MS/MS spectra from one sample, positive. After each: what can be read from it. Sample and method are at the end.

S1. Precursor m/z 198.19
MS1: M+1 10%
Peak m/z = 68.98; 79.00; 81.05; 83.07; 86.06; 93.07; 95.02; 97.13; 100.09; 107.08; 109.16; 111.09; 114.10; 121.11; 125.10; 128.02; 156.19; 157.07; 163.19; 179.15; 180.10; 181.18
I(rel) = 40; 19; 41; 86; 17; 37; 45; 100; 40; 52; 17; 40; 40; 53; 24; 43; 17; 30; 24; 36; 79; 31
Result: Best ion formula, uncertain: C12H24NO+. The call may need more than this one scan. Elutes at 8.6 min. Energy setting: 35.

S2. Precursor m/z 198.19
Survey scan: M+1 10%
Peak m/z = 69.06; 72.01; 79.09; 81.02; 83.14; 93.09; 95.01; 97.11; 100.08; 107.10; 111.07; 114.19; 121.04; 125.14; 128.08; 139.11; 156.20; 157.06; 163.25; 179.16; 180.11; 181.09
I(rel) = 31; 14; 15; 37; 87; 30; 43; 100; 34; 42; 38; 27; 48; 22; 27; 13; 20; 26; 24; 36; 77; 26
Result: Best ion formula, uncertain: C12H24NO+. The call may need more than this one scan. Elutes at 8.6 min. Energy setting: 35.

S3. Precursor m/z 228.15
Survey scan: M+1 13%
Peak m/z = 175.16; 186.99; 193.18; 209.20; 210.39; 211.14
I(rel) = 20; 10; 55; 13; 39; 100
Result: Best ion formula, uncertain: C14H18N3+. The call may need more than this one scan. Elutes at 8.6 min. Energy setting: 35.
